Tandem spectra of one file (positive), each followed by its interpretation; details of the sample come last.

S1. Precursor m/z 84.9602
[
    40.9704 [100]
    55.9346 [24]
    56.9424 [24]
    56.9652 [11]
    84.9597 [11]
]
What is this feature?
Reads as inorganic or metal-containing ion. Estimated probability 0.80.

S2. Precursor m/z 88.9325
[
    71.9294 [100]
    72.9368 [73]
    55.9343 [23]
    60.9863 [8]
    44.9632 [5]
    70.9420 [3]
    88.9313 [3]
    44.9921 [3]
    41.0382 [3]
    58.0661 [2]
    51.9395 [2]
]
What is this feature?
Reads as inorganic or metal-containing ion. Estimated probability 0.80.

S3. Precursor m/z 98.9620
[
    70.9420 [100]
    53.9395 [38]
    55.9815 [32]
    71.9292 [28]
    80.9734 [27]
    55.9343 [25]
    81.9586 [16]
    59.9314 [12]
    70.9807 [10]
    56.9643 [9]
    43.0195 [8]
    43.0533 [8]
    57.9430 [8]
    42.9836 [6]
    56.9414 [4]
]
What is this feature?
Reads as inorganic or metal-containing ion. Estimated probability 0.80.

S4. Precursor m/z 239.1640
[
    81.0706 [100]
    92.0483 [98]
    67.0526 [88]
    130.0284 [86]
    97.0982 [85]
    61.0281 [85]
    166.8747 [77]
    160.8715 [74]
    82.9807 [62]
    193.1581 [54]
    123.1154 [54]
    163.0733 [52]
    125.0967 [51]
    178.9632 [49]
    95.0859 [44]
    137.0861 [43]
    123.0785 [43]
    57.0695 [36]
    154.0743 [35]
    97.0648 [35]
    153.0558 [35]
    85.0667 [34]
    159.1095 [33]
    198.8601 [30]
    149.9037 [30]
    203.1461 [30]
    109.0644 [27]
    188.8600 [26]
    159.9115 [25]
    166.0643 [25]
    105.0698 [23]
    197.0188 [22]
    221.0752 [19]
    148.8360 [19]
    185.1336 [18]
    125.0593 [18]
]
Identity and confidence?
Losses from the precursor: CH2O2 to 193.1581. Fragments with one fitting formula: 125.0593 C7H9O2+, 109.0644 C7H9O+, 105.0698 C8H9+, 97.0648 C6H9O+, 95.0859 C7H11+, 61.0281 C2H5O2+, 57.0695 C4H9+.

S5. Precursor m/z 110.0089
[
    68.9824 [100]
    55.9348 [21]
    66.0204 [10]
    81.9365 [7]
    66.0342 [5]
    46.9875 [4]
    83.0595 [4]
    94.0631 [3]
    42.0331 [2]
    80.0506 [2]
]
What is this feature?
Reads as inorganic or metal-containing ion. Estimated probability 0.80.

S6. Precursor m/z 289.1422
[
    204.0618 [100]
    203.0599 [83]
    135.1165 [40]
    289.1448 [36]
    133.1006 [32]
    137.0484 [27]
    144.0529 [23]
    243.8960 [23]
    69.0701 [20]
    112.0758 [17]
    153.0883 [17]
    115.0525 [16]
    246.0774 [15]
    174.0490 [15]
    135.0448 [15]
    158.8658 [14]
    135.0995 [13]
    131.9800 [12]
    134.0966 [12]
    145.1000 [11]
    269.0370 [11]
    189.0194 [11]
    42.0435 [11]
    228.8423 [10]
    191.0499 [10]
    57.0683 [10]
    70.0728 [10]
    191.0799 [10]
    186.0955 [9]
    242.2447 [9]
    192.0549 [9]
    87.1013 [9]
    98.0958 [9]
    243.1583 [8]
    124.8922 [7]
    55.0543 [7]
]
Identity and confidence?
Ion formula probably C15H22NaO4+. Much of the strong signal is not assigned to this ion.

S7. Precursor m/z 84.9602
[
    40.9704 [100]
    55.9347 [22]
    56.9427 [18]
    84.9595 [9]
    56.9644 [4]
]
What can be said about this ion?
Reads as inorganic or metal-containing ion. Estimated probability 0.80.

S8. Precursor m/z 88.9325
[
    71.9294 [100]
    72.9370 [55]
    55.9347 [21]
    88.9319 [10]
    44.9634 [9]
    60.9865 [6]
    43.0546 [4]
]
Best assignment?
Reads as inorganic or metal-containing ion. Estimated probability 0.80.

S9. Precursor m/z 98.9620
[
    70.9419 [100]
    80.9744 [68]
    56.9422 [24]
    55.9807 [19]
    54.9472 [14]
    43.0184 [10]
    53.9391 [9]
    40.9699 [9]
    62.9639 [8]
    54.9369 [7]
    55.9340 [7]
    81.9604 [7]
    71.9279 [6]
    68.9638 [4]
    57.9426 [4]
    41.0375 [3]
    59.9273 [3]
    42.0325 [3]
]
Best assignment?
Reads as inorganic or metal-containing ion. Estimated probability 0.80.

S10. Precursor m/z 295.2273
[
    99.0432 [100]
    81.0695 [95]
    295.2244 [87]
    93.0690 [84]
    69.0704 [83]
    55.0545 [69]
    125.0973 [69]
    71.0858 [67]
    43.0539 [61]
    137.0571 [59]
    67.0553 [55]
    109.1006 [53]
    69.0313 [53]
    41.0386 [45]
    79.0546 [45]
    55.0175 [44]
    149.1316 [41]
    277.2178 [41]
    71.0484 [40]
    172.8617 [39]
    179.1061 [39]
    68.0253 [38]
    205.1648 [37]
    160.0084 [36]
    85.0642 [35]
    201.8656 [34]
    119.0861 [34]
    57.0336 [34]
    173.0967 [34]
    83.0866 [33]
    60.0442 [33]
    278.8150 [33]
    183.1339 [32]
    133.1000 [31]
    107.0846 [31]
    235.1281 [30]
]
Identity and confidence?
Fragments with one fitting formula: 149.1316 C11H17+, 109.1006 C8H13+, 81.0695 C6H9+, 79.0546 C6H7+, 71.0858 C5H11+, 69.0704 C5H9+, 60.0442 C2H6NO+, 57.0336 C3H5O+, 55.0545 C4H7+, 55.0175 C3H3O+, 43.0539 C3H7+, 41.0386 C3H5+.

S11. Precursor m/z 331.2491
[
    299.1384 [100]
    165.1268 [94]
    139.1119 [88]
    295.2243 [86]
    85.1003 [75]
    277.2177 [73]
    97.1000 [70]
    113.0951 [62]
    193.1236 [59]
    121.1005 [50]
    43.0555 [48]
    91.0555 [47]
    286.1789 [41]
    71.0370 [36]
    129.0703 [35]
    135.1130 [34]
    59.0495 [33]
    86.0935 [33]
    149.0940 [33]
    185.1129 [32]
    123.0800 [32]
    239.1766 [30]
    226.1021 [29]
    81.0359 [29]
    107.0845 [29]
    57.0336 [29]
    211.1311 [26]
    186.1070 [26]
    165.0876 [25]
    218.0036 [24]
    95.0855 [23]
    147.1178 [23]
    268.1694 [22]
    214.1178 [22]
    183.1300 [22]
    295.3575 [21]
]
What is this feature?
Fragments with one fitting formula: 139.1119 C9H15O+, 129.0703 C10H9+, 121.1005 C9H13+, 95.0855 C7H11+, 59.0495 C3H7O+, 57.0336 C3H5O+.

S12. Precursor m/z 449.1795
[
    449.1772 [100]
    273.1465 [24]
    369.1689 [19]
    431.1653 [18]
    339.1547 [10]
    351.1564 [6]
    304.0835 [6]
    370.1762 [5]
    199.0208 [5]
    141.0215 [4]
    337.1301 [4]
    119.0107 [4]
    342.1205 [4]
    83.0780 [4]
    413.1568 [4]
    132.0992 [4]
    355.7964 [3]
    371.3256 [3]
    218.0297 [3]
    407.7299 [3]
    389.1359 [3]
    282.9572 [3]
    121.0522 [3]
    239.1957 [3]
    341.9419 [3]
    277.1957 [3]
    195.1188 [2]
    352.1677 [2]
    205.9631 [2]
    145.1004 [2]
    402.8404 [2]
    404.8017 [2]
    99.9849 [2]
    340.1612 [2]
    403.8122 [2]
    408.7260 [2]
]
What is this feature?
Ion formula C21H30NaO9+; adduct and structure open.

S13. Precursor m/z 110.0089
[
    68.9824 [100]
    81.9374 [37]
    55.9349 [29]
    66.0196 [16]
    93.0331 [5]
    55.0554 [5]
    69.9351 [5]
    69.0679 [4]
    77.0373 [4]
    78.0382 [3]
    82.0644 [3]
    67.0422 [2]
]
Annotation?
Reads as inorganic or metal-containing ion. Estimated probability 0.80.

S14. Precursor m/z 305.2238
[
    189.1269 [100] = C13H17O+
    57.0701 [89] = C4H9+
    245.1892 [44] = C17H25O+ (loss of CH4N2O)
    133.0644 [19] = C9H9O+
    305.2194 [17] = precursor
    164.8706 [7]
    81.0689 [7] = C6H9+
    203.1410 [5]
    189.0916 [4]
    129.0889 [4]
    58.9600 [4]
    41.0405 [4]
    226.0213 [4]
    148.0830 [4]
    97.1034 [3]
    179.0433 [3]
    139.0000 [3]
    58.0730 [3]
    231.8888 [3]
    69.0693 [3]
    71.0473 [2]
    167.8862 [2]
    260.1104 [2]
    240.2292 [2]
    256.9927 [2]
    257.0291 [2]
    107.0866 [2]
    104.1046 [2]
    147.0781 [2]
]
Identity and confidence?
Ion C18H29N2O2+, likely [M+H]+ of C18H28N2O2; structure open. Estimated probability 0.74.

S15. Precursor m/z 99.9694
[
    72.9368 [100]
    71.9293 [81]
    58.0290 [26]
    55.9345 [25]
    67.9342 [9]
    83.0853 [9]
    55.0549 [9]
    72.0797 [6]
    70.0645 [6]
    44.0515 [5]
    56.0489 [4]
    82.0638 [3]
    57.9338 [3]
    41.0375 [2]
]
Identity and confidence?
No annotation.

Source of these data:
Organism: Homo sapiens
Acquired on: 6545 Q-TOF LC/MS
Dose: 10 uL injection
Project: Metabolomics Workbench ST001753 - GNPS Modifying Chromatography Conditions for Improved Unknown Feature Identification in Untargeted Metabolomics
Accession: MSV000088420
